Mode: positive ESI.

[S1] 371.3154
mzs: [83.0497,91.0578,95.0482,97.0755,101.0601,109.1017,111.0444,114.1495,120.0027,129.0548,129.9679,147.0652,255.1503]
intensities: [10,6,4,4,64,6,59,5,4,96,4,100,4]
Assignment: Likely Di(2-ethylhexyl) adipate, CCCCC(CC)COC(=O)CCCCC(=O)OCC(CC)CCCC (C22H42O4, [M+H]+). Likely class: Fatty Acyls. (p = 0.70). RT 11.8 min.
Peak assignments: m/z 83.0497 C5H7O+; m/z 101.0601 C5H9O2+; m/z 109.1017 C8H13+; m/z 111.0444 C6H7O2+; m/z 129.0548 C6H9O3+; m/z 147.0652 C6H11O4+
Structure candidates for C22H42O4 [M+H]+, most likely first: Di(2-ethylhexyl) adipate, CCCCC(CC)COC(=O)CCCCC(=O)OCC(CC)CCCC: 0.70; bis(2,2,4-trimethylpentyl) hexanedioate, CC(C)CC(C)(C)COC(=O)CCCCC(=O)OCC(C)(C)CC(C)C: 0.05; Dioctyl adipate, CCCCCCCCOC(=O)CCCCC(=O)OCCCCCCCC: 0.04; something else: 0.21

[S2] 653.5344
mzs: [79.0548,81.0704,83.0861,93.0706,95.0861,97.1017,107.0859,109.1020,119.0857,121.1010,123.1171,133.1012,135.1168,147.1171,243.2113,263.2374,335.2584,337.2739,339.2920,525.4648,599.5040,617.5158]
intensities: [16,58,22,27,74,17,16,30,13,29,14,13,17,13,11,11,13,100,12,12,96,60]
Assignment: Ion formula probably C39H73O7+. RT 11.8 min.
Peak assignments: m/z 79.0548 C6H7+; m/z 81.0704 C6H9+; m/z 83.0861 C6H11+; m/z 93.0706 C7H9+; m/z 95.0861 C7H11+; m/z 97.1017 C7H13+; m/z 107.0859 C8H11+; m/z 109.1020 C8H13+; m/z 119.0857 C9H11+; m/z 121.1010 C9H13+; m/z 123.1171 C9H15+; m/z 133.1012 C10H13+; m/z 135.1168 C10H15+; m/z 147.1171 C11H15+; m/z 243.2113 C18H27+; m/z 263.2374 C18H31O+; m/z 335.2584 C21H35O3+; m/z 337.2739 C21H37O3+; m/z 599.5040 C39H67O4+ loss of 3 H2O; m/z 617.5158 C39H69O5+ loss of 2 H2O

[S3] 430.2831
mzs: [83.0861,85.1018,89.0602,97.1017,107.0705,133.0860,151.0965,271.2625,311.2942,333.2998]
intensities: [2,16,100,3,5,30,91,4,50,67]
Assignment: [M+NH4]+ of C19H40O7S; probably 2-[2-(2-tridecoxyethoxy)ethoxy]ethyl hydrogen sulfate, CCCCCCCCCCCCCOCCOCCOCCOS(=O)(=O)O or a near isomer. Likely class: Organic sulfuric acids and derivatives. (p = 0.73). RT 11.9 min.
Peak assignments: m/z 85.1018 C6H13+; m/z 89.0602 C4H9O2+; m/z 107.0705 C4H11O3+; m/z 133.0860 C6H13O3+; m/z 151.0965 C6H15O4+
Structure candidates for C19H40O7S [M+NH4]+, most likely first: 2-[2-(2-tridecoxyethoxy)ethoxy]ethyl hydrogen sulfate, CCCCCCCCCCCCCOCCOCCOCCOS(=O)(=O)O: 0.73; something else: 0.27

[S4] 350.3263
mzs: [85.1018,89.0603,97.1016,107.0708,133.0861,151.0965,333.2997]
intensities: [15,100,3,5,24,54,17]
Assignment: Tentatively 2-[2-(2-tridecoxyethoxy)ethoxy]ethanol, CCCCCCCCCCCCCOCCOCCOCCO or a related isomer (C19H40O4, [M+NH4]+). Likely class: Organooxygen compounds. (p = 0.53). RT 11.9 min.
Peak assignments: m/z 85.1018 C6H13+; m/z 107.0708 C4H11O3+; m/z 151.0965 C6H15O4+ loss of C13H29N
Structure candidates for C19H40O4 [M+NH4]+, most likely first: 2-[2-(2-tridecoxyethoxy)ethoxy]ethanol, CCCCCCCCCCCCCOCCOCCOCCO: 0.35; something else: 0.65

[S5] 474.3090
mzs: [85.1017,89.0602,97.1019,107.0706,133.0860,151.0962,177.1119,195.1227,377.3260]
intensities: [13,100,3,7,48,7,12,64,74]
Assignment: Tentatively CCCCCCCCCCCCCOCCOCCOCCOCCOS(=O)(=O)O or a related isomer (C21H44O8S, [M+NH4]+). (p = 0.63). RT 11.9 min.
Peak assignments: m/z 85.1017 C6H13+; m/z 89.0602 C4H9O2+; m/z 107.0706 C4H11O3+; m/z 133.0860 C6H13O3+; m/z 151.0962 C6H15O4+; m/z 177.1119 C8H17O4+; m/z 195.1227 C8H19O5+; m/z 377.3260 C21H45O5+ loss of H3NO3S
Structure candidates for C21H44O8S [M+NH4]+, most likely first: CCCCCCCCCCCCCOCCOCCOCCOCCOS(=O)(=O)O: 0.63; something else: 0.37

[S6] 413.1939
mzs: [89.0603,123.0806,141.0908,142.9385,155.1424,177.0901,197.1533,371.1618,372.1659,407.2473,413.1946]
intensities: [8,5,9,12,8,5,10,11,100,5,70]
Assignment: Fragments with one fitting formula: 123.0806 C8H11O+, 89.0603 C4H9O2+. RT 11.9 min.

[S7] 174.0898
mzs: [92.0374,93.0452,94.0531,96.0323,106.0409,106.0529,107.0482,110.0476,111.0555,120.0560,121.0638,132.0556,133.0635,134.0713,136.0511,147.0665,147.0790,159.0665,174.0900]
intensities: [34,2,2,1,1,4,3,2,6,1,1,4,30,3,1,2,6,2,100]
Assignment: Losses from the precursor: HCN to 147.0790. Fragments with one fitting formula: 159.0665 C8H7N4+, 147.0665 C7H7N4+, 134.0713 C7H8N3+, 132.0556 C7H6N3+. RT 11.9 min.

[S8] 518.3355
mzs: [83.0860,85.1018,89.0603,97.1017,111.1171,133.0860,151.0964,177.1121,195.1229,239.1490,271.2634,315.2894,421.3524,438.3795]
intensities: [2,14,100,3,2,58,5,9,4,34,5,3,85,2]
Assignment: [M+NH4]+ of C23H48O9S; probably CCCCCCCCCCCCCOCCOCCOCCOCCOCCOS(=O)(=O)O or a near isomer. Likely class: Organic sulfuric acids and derivatives. (p = 0.70). RT 11.9 min.
Peak assignments: m/z 85.1018 C6H13+; m/z 89.0603 C4H9O2+; m/z 133.0860 C6H13O3+; m/z 151.0964 C6H15O4+; m/z 177.1121 C8H17O4+; m/z 239.1490 C10H23O6+; m/z 271.2634 C17H35O2+; m/z 421.3524 C23H49O6+ loss of H3NO3S
Structure candidates for C23H48O9S [M+NH4]+, most likely first: CCCCCCCCCCCCCOCCOCCOCCOCCOCCOS(=O)(=O)O: 0.70; something else: 0.30

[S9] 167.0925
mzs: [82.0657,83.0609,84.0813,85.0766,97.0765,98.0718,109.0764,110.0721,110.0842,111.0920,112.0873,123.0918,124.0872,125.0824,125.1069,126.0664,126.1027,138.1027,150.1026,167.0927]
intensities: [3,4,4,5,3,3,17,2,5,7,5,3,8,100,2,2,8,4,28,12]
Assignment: C7H11N4O+; most likely C7H10N4O as [M+H]+. No structure assigned. Likely class: Organonitrogen compounds. (p = 0.90). RT 12.0 min.
Peak assignments: m/z 83.0609 C4H7N2+ loss of C3H4N2O; m/z 85.0766 C4H9N2+ loss of C3H2N2O; m/z 109.0764 C6H9N2+ loss of CH2N2O; m/z 111.0920 C6H11N2+ loss of CN2O; m/z 112.0873 C5H10N3+ loss of C2HNO; m/z 124.0872 C6H10N3+ loss of HNCO; m/z 125.0824 C5H9N4+ loss of C2H2O; m/z 167.0927 precursor
Structure candidates for C7H10N4O [M+H]+, most likely first: CC(=O)Nc1nc(C)nc(C)n1 (in silico): 0.09; CC(=O)Nc1nnc(C)c(C)n1 (in silico): 0.05; N-(4-amino-2-methylpyrimidin-5-yl)acetamide, CC(=O)Nc1cnc(C)nc1N: 0.04; something else: 0.82

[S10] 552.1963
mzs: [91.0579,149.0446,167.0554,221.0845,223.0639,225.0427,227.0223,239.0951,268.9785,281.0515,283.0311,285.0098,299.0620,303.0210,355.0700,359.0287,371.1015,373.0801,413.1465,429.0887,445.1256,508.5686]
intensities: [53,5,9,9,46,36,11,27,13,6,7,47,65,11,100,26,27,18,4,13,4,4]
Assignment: Reads as siloxane background ion. (p = 0.95). RT 12.2 min.

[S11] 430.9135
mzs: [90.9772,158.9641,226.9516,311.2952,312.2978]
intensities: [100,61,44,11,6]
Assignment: Reads as salt cluster ion (C6H6O12Na7+). (p = 0.84). RT 12.2 min.

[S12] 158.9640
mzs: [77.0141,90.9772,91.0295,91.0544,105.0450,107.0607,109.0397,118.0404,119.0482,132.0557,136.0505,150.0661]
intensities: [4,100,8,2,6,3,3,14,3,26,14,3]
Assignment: Not annotated. RT 12.4 min.

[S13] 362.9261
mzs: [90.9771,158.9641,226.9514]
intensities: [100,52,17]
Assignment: Reads as inorganic or metal-containing ion. (p = 0.80). RT 12.4 min.

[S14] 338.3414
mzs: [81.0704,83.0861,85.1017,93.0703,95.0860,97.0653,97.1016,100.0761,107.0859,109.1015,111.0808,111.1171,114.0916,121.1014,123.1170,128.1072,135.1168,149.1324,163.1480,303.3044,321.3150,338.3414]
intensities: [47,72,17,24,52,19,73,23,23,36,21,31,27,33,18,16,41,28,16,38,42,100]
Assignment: C22H44NO+; most likely C22H43NO as [M+H]+. No structure assigned. Likely class: Fatty Acyls. (p = 0.98). RT 12.4 min.
Peak assignments: m/z 81.0704 C6H9+; m/z 83.0861 C6H11+; m/z 85.1017 C6H13+; m/z 93.0703 C7H9+; m/z 95.0860 C7H11+; m/z 97.0653 C6H9O+; m/z 97.1016 C7H13+; m/z 100.0761 C5H10NO+; m/z 107.0859 C8H11+; m/z 109.1015 C8H13+; m/z 111.0808 C7H11O+; m/z 111.1171 C8H15+; m/z 114.0916 C6H12NO+; m/z 121.1014 C9H13+; m/z 123.1170 C9H15+; m/z 128.1072 C7H14NO+; m/z 135.1168 C10H15+; m/z 149.1324 C11H17+ loss of C11H27NO; m/z 163.1480 C12H19+ loss of C10H25NO; m/z 338.3414 precursor

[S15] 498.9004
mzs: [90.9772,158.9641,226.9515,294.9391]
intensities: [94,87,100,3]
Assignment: Reads as salt cluster ion (C7H3O10F6Na6+). (p = 0.96). RT 12.5 min.

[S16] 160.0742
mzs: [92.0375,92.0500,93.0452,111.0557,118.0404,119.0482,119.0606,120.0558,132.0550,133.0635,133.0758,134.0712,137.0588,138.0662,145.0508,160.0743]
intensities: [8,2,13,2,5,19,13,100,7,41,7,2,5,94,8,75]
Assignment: Losses from the precursor: HCN to 133.0635. Fragments with one fitting formula: 145.0508 C7H5N4+, 120.0558 C6H6N3+, 119.0606 C7H7N2+, 93.0452 C5H5N2+. RT 12.6 min.

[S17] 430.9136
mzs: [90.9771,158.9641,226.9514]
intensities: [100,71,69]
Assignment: Reads as salt cluster ion (C6H6O12Na7+). (p = 0.84). RT 12.7 min.

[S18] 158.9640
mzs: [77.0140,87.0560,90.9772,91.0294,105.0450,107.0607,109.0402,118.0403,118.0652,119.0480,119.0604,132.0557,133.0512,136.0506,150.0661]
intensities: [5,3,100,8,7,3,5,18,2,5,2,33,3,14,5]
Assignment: Unknown. RT 12.7 min.

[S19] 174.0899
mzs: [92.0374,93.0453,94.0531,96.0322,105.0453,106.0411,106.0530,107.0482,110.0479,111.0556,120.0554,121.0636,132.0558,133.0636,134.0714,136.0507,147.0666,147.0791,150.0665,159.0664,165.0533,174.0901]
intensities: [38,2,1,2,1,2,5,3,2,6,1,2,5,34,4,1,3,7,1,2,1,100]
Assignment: Losses from the precursor: HCN to 147.0791. Fragments with one fitting formula: 147.0666 C7H7N4+, 134.0714 C7H8N3+, 132.0558 C7H6N3+. RT 12.8 min.

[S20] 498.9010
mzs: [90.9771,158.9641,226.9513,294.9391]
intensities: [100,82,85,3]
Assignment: Reads as salt cluster ion (C7H3O10F6Na6+). (p = 0.96). RT 13.0 min.

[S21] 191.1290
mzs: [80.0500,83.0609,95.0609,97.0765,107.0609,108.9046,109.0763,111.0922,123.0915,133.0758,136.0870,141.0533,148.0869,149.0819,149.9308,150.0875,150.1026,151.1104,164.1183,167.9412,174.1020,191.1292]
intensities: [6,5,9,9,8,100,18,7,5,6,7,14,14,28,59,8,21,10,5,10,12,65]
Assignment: Ion formula probably C10H15N4+. Much of the strong signal is not assigned to this ion. RT 13.0 min.

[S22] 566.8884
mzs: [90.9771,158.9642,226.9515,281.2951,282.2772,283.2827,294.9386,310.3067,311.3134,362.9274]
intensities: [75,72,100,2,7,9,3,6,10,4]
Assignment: Reads as salt cluster ion (C8O8F12Na5+). (p = 0.82). RT 13.0 min.

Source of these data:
Source given for the study: environmental samples
MS platform: Q Exactive
Preparation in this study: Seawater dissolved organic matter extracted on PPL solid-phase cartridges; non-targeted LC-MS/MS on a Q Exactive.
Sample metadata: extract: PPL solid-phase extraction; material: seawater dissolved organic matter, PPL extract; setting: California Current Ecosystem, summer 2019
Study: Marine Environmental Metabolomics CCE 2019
